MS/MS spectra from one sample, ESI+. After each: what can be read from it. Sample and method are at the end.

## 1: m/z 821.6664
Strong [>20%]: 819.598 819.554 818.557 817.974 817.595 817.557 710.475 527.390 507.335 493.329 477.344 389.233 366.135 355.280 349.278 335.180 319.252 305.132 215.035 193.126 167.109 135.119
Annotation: Ion formula probably C53H89O6+. Much of the strong signal is not assigned to this ion. Eluted at 7.9 min.

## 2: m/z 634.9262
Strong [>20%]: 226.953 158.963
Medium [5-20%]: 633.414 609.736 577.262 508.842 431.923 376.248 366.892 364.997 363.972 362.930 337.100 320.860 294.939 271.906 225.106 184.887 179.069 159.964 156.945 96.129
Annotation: Reads as inorganic or metal-containing ion. Eluted at 9.6 min.

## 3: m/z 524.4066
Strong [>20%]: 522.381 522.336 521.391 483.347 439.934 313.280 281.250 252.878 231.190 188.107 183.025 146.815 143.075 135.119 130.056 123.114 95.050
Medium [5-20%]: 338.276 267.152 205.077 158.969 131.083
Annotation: Ion formula probably C27H59NO6P+. This scan alone may not settle the call. Eluted at 7.6 min.

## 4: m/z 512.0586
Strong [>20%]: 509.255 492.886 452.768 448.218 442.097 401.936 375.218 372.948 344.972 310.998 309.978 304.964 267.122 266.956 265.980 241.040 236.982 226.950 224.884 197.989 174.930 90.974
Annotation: Reads as inorganic or metal-containing ion. Eluted at 9.4 min.

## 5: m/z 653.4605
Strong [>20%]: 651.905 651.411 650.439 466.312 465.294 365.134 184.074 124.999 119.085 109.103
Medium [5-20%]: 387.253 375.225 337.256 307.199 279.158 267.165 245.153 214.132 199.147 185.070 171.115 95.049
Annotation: Ion formula probably C36H66N2O6P+. This scan alone may not settle the call. Eluted at 6.0 min.

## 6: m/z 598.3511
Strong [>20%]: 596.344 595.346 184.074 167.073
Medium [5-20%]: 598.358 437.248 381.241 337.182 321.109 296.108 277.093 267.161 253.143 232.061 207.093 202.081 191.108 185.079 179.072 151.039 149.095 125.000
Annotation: Ion formula probably C31H53NO8P+. Eluted at 3.8 min.
Peaks: 125.000 = C2H6O4P+; 149.095 = C10H13O+; 151.039 = C8H7O3+; 167.073 = C12H9N+•; 179.072 = C13H9N+•; 184.074 = C5H15NO4P+; 232.061 = C12H10NO4+; 253.143 = C14H21O4+; 267.161 = C18H21NO+•; 321.109 = C13H22O7P+; 381.241 = C18H38O6P+

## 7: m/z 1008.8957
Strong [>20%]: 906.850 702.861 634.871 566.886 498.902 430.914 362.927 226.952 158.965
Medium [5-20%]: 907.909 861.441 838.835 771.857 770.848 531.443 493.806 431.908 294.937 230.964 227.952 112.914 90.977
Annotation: Ion formula probably C65H118NO6+. Much of the strong signal is not assigned to this ion. Eluted at 9.6 min.

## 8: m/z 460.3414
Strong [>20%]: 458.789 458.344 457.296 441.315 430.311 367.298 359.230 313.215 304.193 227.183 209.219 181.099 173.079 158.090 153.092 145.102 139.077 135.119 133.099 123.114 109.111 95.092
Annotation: Ion formula probably C28H46NO4+. Eluted at 6.7 min.

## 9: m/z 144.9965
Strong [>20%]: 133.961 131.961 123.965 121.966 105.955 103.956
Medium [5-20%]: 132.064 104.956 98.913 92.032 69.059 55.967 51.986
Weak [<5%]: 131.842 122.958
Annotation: Reads as inorganic or metal-containing ion. Eluted at 9.0 min.

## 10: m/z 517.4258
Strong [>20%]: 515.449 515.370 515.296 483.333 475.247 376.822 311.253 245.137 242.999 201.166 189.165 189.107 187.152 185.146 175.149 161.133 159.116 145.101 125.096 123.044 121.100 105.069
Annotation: Ion formula probably C33H57O4+. Eluted at 6.0 min.

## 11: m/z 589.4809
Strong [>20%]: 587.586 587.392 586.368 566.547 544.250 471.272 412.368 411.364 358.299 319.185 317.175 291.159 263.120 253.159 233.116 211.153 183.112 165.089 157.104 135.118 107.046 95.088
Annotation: Ion formula probably C37H65O5+. Eluted at 6.9 min.

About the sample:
Source given for the study: LapTop
Instrument: maXis
Study design: 47 runs from 96-well plate positions, measured on a maXis instrument.
Study: LapTop v2
Repository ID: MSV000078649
